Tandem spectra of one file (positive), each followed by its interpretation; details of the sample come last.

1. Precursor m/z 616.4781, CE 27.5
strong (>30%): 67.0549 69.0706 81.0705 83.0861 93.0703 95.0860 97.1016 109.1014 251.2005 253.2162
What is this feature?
Formula candidates: C34H66NO8+ (score 0.65, explains 72%). If C34H66NO8+: peaks explained: 253.2162 C16H29O2+, 251.2005 C16H27O2+, 109.1014 C8H13+, 97.1016 C7H13+, 95.0860 C7H11+, 93.0703 C7H9+, 83.0861 C6H11+, 81.0705 C6H9+, 69.0706 C5H9+, 67.0549 C5H7+. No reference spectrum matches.

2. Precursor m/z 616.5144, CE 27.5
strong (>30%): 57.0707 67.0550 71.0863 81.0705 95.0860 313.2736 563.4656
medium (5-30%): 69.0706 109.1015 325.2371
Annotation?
Best ion formula, uncertain: C35H70NO7+.
Fragment ions: 57.0707 C4H9+; 67.0550 C5H7+; 69.0706 C5H9+; 71.0863 C5H11+; 81.0705 C6H9+; 95.0860 C7H11+; 109.1015 C8H13+; 313.2736 C19H37O3+; 325.2371 C19H33O4+

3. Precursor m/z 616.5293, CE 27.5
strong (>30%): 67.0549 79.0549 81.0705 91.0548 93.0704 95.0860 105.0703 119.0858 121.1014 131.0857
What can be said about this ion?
Formula candidates: C39H70NO4+ (score 0.78, explains 82%). If right, neutral C39H66O4, [M+NH4]+. If C39H70NO4+: assigned ions: 131.0857 C10H11+, 121.1014 C9H13+, 119.0858 C9H11+, 105.0703 C8H9+, 95.0860 C7H11+, 93.0704 C7H9+, 91.0548 C7H7+, 81.0705 C6H9+, 79.0549 C6H7+, 67.0549 C5H7+. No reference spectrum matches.

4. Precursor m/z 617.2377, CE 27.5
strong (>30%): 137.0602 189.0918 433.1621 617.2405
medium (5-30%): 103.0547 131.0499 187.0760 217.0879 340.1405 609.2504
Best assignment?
By mass alone: 137.0602 C8H9O2+, 103.0547 C8H7+. No confident formula. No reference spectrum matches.

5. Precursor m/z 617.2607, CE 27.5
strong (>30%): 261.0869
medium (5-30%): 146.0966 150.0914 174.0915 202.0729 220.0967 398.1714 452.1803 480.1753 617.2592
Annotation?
C33H37N4O8+; most likely C33H36N4O8 as [M+H]+. No structure assigned.
Fragment ions: 146.0966 C10H12N+; 150.0914 C9H12NO+; 174.0915 C11H12NO+; 220.0967 C12H14NO3+; 261.0869 C13H13N2O4+; 398.1714 C21H24N3O5+; 617.2592 C33H37N4O8+ (precursor)

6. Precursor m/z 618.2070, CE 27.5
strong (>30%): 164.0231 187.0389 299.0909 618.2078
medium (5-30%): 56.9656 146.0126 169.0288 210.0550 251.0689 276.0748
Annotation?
No confident formula. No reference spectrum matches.

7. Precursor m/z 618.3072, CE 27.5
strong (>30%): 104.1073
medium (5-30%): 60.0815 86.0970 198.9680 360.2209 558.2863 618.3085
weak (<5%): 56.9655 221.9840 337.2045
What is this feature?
By mass alone: 104.1073 C5H14NO+, 86.0970 C5H12N+. Possible markers: 104.1073 (choline), 86.0970 (leucine or isoleucine immonium). Formula candidates: C31H49NNaO8S+ (score 0.11, explains 81%). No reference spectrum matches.

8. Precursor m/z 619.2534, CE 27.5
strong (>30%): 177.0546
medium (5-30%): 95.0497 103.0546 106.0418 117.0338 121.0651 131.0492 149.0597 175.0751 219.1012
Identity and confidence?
Best ion formula, uncertain: C35H39O10+.
Fragment ions: 95.0497 C6H7O+; 103.0546 C8H7+; 106.0418 C7H6O+•; 117.0338 C8H5O+; 121.0651 C8H9O+; 131.0492 C9H7O+; 149.0597 C9H9O2+; 175.0751 C11H11O2+; 177.0546 C10H9O3+; 219.1012 C13H15O3+

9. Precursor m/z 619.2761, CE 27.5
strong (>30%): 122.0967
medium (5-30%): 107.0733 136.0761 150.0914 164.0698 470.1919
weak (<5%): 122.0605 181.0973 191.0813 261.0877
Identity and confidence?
C33H39N4O8+; most likely C33H38N4O8 as [M+H]+. No structure assigned.
Fragment ions: 107.0733 C7H9N+•; 122.0605 C7H8NO+; 122.0967 C8H12N+; 136.0761 C8H10NO+; 150.0914 C9H12NO+; 191.0813 C10H11N2O2+; 261.0877 C13H13N2O4+; 470.1919 C24H28N3O7+

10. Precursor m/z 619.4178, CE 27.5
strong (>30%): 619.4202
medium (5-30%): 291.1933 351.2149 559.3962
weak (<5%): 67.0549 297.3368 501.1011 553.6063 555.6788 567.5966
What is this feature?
Best ion formula, uncertain: C34H60NaO8+.
Fragment ions: 67.0549 C5H7+; 291.1933 C16H28NaO3+; 351.2149 C18H32NaO5+; 559.3962 C32H56NaO6+ (loss of C2H4O2); 619.4202 C34H60NaO8+ (precursor)

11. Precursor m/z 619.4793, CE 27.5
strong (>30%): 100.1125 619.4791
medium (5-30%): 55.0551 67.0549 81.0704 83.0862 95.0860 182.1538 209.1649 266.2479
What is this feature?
By mass alone: 100.1125 C6H14N+, 95.0860 C7H11+, 81.0704 C6H9+. No confident formula. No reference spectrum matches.

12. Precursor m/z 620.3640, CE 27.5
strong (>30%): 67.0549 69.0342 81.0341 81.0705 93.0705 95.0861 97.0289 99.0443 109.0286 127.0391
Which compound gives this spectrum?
[M+NH4]+ of C30H50O12; a weak lead is CCC=CCC=CCC=CCCCCCCCC(=O)OCC1OC(CO)(OC2OC(CO)C(O)C(O)C2O)C(O)C1O or something close to it.
Fragment ions: 67.0549 C5H7+; 69.0342 C4H5O+; 81.0341 C5H5O+; 81.0705 C6H9+; 93.0705 C7H9+; 95.0861 C7H11+; 97.0289 C5H5O2+; 99.0443 C5H7O2+; 109.0286 C6H5O2+; 127.0391 C6H7O3+
Ranked candidates for C30H50O12 [M+NH4]+: CCC=CCC=CCC=CCCCCCCCC(=O)OCC1OC(CO)(OC2OC(CO)C(O)C(O)C2O)C(O)C1O 8%; CCC=CCC=CCC=CCCCCCCCC(=O)OCC1OC(OC2(CO)OC(CO)C(O)C2O)C(O)C(O)C1O 7%; CCC=CCC=CCC=CCCCCCCCC(=O)OCC1(OC2OC(CO)C(O)C(O)C2O)OC(CO)C(O)C1O 7%; none of these 78%

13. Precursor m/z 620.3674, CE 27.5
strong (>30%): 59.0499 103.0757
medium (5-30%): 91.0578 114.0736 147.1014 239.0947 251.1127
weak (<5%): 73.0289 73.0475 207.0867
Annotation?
By mass alone: 147.1014 C7H15O3+, 103.0757 C5H11O2+. No confident formula. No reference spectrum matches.

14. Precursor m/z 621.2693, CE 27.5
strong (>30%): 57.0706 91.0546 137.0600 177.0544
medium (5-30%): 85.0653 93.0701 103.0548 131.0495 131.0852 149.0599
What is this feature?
By mass alone: 137.0600 C8H9O2+, 131.0852 C10H11+, 103.0548 C8H7+, 93.0701 C7H9+, 91.0546 C7H7+, 85.0653 C5H9O+. Possible markers: 91.0546 (benzyl or tropylium). No confident formula. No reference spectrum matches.

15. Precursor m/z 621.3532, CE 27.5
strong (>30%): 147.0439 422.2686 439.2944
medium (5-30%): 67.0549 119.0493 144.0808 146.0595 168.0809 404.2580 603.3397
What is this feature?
Best ion formula, uncertain: C36H49N2O7+.
Fragment ions: 67.0549 C5H7+; 119.0493 C8H7O+; 144.0808 C10H10N+; 146.0595 C9H8NO+; 147.0439 C9H7O2+; 168.0809 C12H10N+; 404.2580 C27H34NO2+; 422.2686 C27H36NO3+; 439.2944 C24H41NO6+•

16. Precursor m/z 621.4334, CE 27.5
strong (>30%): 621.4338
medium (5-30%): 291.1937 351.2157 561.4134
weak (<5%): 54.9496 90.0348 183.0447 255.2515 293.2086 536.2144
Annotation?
Best ion formula, uncertain: C34H62NaO8+.
Fragment ions: 183.0447 C12H7O2+; 291.1937 C16H28NaO3+; 293.2086 C16H30NaO3+; 351.2157 C18H32NaO5+; 561.4134 C32H58NaO6+ (loss of C2H4O2); 621.4338 C34H62NaO8+ (precursor)

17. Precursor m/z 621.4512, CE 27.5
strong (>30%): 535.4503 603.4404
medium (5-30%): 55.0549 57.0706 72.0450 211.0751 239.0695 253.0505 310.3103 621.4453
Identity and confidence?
C40H61O5+; most likely C40H60O5 as [M+H]+. No structure assigned.
Fragment ions: 55.0549 C4H7+; 57.0706 C4H9+; 211.0751 C14H11O2+; 253.0505 C15H9O4+; 535.4503 C37H59O2+ (loss of C3H2O3); 603.4404 C40H59O4+ (loss of H2O); 621.4453 C40H61O5+ (precursor)

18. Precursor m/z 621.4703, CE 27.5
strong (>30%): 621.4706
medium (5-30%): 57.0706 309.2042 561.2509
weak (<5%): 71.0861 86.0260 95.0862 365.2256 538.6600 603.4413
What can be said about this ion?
Best ion formula, uncertain: C35H66NaO7+.
Fragment ions: 57.0706 C4H9+; 71.0861 C5H11+; 95.0862 C7H11+; 309.2042 C16H30NaO4+; 621.4706 C35H66NaO7+ (precursor)

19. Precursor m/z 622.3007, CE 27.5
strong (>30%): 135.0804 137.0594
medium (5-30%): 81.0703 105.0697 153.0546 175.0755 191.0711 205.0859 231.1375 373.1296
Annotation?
Formula candidates: C35H44NO9+ (score 0.53, explains 88%). If C35H44NO9+: assigned ions: 373.1296 C20H21O7+, 231.1375 C15H19O2+, 205.0859 C12H13O3+, 191.0711 C11H11O3+, 175.0755 C11H11O2+, 153.0546 C8H9O3+, 137.0594 C8H9O2+, 135.0804 C9H11O+, 105.0697 C8H9+, 81.0703 C6H9+. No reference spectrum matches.

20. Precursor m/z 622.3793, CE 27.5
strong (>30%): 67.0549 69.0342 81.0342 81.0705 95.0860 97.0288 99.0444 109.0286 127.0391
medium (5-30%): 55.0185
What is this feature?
[M+NH4]+ of C30H52O12; a weak lead is CCCCCC=CCC=CCCCCCCCC(=O)OCC1OC(OC2OC(CO)C(O)C(O)C2O)C(O)C(O)C1O or something close to it.
Fragment ions: 55.0185 C3H3O+; 67.0549 C5H7+; 69.0342 C4H5O+; 81.0342 C5H5O+; 81.0705 C6H9+; 95.0860 C7H11+; 97.0288 C5H5O2+; 99.0444 C5H7O2+; 109.0286 C6H5O2+; 127.0391 C6H7O3+
Ranked candidates for C30H52O12 [M+NH4]+: CCCCCC=CCC=CCCCCCCCC(=O)OCC1(OC2OC(CO)C(O)C(O)C2O)OC(CO)C(O)C1O 6%; CCCCCC=CCC=CCCCCCCCC(=O)OCC1OC(OC2(CO)OC(CO)C(O)C2O)C(O)C(O)C1O 6%; CCCCCC=CCC=CCCCCCCCC(=O)OCC1OC(CO)(OC2OC(CO)C(O)C(O)C2O)C(O)C1O 3%; CCCCCC=CCC=CCCCCCCCC(=O)OCC1OC(OC2OC(CO)C(O)C(O)C2O)C(O)C(O)C1O 3%; none of these 82%

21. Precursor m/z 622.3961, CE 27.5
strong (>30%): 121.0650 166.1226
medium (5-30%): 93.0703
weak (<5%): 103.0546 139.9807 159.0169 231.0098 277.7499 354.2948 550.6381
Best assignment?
By mass alone: 166.1226 C10H16NO+, 121.0650 C8H9O+, 93.0703 C7H9+. No confident formula. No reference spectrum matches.

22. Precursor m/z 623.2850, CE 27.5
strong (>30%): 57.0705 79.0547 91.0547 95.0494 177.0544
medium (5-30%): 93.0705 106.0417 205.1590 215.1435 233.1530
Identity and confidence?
By mass alone: 95.0494 C6H7O+, 93.0705 C7H9+, 91.0547 C7H7+, 79.0547 C6H7+. Possible markers: 91.0547 (benzyl or tropylium). No confident formula. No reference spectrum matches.

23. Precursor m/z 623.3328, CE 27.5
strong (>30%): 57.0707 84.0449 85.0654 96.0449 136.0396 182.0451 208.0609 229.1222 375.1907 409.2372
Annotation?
By mass alone: 96.0449 C5H6NO+, 85.0654 C5H9O+, 84.0449 C4H6NO+. Possible markers: 84.0449 (glutamate or glutamine fragment). No confident formula. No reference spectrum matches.

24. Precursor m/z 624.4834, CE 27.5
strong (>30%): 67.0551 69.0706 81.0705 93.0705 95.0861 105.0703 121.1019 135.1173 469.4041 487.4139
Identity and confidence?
Best ion formula, uncertain: C36H66NO7+.
Fragment ions: 67.0551 C5H7+; 69.0706 C5H9+; 81.0705 C6H9+; 93.0705 C7H9+; 95.0861 C7H11+; 105.0703 C8H9+; 121.1019 C9H13+; 135.1173 C10H15+; 487.4139 C32H55O3+

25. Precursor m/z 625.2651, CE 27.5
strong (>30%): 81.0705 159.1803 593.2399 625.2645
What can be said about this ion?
Best ion formula, uncertain: C35H37N4O7+. Likely class: Tetrapyrroles and derivatives.
Fragment ions: 81.0705 C6H9+; 593.2399 C34H33N4O6+ (loss of CH4O); 625.2645 C35H37N4O7+ (precursor)
Ranked candidates for C35H36N4O7 [M+H]+: C=CC1=C(C)C(C=C2N=C(C3=c4[nH]c(=Cc5[nH]c(C=O)c(C)c5CC)c(C)c4C(=O)C3C(=O)OC)C(CCC(=O)O)C2C)=NC1=O 26%; none of these 74%

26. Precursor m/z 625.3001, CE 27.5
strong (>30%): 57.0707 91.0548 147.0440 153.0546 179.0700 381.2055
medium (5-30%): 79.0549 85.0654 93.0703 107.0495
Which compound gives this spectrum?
Formula candidates: C35H45O10+ (score 0.62, explains 79%). If right, neutral C35H44O10, [M+H]+. If C35H45O10+: fragments: 381.2055 C24H29O4+, 179.0700 C10H11O3+, 153.0546 C8H9O3+, 147.0440 C9H7O2+, 107.0495 C7H7O+, 93.0703 C7H9+, 91.0548 C7H7+, 85.0654 C5H9O+, 79.0549 C6H7+, 57.0707 C4H9+. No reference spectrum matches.

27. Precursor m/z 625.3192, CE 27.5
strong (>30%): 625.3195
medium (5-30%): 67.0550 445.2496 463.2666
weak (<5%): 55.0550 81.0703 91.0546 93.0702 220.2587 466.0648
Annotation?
Best ion formula, uncertain: C30H50NaO12+.
Fragment ions: 55.0550 C4H7+; 67.0550 C5H7+; 81.0703 C6H9+; 91.0546 C7H7+; 93.0702 C7H9+; 463.2666 C24H40NaO7+; 625.3195 C30H50NaO12+ (precursor)

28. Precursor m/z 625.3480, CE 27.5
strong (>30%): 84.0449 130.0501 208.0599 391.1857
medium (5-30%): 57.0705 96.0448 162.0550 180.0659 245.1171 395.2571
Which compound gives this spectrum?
C35H49N2O8+; most likely C35H48N2O8 as [M+H]+. No structure assigned.
Fragment ions: 57.0705 C4H9+; 84.0449 C4H6NO+; 96.0448 C5H6NO+; 130.0501 C5H8NO3+; 162.0550 C9H8NO2+; 180.0659 C9H10NO3+; 208.0599 C10H10NO4+; 245.1171 C15H17O3+; 391.1857 C20H27N2O6+

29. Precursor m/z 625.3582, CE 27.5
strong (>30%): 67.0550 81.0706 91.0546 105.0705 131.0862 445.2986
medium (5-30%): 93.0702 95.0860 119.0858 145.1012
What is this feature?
Composition C33H53O11+; not identified further.
Fragment ions: 67.0550 C5H7+; 81.0706 C6H9+; 91.0546 C7H7+; 93.0702 C7H9+; 95.0860 C7H11+; 105.0705 C8H9+; 119.0858 C9H11+; 131.0862 C10H11+; 145.1012 C11H13+

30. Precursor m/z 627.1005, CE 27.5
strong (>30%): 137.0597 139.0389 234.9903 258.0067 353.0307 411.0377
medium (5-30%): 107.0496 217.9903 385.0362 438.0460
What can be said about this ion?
By mass alone: 139.0389 C7H7O3+, 107.0496 C7H7O+. No confident formula. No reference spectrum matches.

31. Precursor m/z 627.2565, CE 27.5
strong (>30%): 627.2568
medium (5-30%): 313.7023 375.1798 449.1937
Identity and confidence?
Best ion formula, uncertain: C35H40NaO9+.
Fragment ions: 375.1798 C21H27O6+; 449.1937 C25H30NaO6+; 627.2568 C35H40NaO9+ (precursor)
Ranked candidates for C35H40O9 [M+Na]+: CC(=O)OC1CC(C)C23OC(C)(C)C(CC(OC(=O)c4ccccc4)C2(C)C1OC(C)=O)C3OC(=O)C=Cc1ccccc1 37%; none of these 63%

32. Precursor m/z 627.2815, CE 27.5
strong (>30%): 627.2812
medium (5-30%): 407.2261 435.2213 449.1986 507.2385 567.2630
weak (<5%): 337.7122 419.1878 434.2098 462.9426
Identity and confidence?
Best ion formula, uncertain: C35H39N4O7+.

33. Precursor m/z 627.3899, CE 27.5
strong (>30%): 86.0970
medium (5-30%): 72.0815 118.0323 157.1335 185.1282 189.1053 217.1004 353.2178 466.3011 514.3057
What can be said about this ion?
Best ion formula, uncertain: C30H55N6O6S+.
Fragment ions: 72.0815 C4H10N+; 86.0970 C5H12N+; 118.0323 C4H8NOS+; 157.1335 C8H17N2O+; 185.1282 C9H17N2O2+; 189.1053 C8H17N2OS+; 217.1004 C9H17N2O2S+; 353.2178 C17H29N4O4+; 466.3011 C27H40N5S+; 514.3057 C24H44N5O5S+

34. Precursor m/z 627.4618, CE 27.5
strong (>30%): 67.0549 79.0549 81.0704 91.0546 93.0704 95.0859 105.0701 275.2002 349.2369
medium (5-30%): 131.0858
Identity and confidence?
Best ion formula, uncertain: C39H63O6+.
Fragment ions: 67.0549 C5H7+; 79.0549 C6H7+; 81.0704 C6H9+; 91.0546 C7H7+; 93.0704 C7H9+; 95.0859 C7H11+; 105.0701 C8H9+; 131.0858 C10H11+; 275.2002 C18H27O2+; 349.2369 C21H33O4+

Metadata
Species named by the depositors: Ginkgo biloba
MS platform: Q Exactive
Title: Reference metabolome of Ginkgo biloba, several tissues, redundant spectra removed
